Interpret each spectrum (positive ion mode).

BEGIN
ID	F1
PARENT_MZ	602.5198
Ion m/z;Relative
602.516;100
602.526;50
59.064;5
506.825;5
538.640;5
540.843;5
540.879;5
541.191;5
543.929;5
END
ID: Likely inorganic or metal-containing ion. (p = 0.65). RT 12.7 min.

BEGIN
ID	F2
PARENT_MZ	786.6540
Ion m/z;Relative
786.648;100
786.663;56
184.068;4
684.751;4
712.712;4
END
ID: Tentative composition C45H90N2O6P+. What was isolated is the M+1 isotope of that ion. RT 12.6 min.

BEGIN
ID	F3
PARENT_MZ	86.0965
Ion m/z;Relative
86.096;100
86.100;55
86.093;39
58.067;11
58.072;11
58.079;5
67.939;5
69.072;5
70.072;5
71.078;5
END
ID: Tentative composition C5H12N+. RT 14.8 min.

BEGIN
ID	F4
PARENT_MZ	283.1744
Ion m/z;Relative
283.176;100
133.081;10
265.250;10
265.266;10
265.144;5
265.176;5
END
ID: Tentative composition C12H27O7+. This scan alone may not settle the call. RT 17.9 min.

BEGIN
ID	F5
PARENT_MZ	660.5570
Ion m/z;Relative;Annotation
660.553;100;precursor
660.561;62;precursor
339.289;45;C21H39O3+
643.536;21;C41H71O5+ (NH3 lost)
339.278;17;
339.299;17;
625.510;12;
643.510;12;
643.525;12;C41H71O5+ (NH3 lost)
287.237;8;C20H31O+
END
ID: Tentative composition C41H74NO5+. This scan alone may not settle the call. (p = 0.89). RT 12.2 min.

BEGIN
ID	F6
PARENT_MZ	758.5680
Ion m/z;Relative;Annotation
758.563;100;precursor
184.072;20;C5H15NO4P+
756.206;5;
END
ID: Tentatively the lipid PC 34:2 (C42H80NO8P, [M+H]+). (p = 0.52). RT 9.5 min.

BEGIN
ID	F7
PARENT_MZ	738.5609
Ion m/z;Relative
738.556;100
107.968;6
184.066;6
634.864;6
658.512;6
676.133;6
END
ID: Tentative composition C42H78N2O6P+. What was isolated is the M+1 isotope of that ion. RT 7.1 min.

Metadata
Sample origin: Homo sapiens
Preparation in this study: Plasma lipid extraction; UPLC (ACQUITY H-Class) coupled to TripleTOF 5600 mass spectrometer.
Run details: material: plasma; clinical group: cervical intraepithelial neoplasia grade 1
Data set: Comparable plasma lipid changes in patients with high-grade cervical intraepithelial neoplasia and patients with cervical cancer
Tags: Cervical cancer, Lipid metabolism
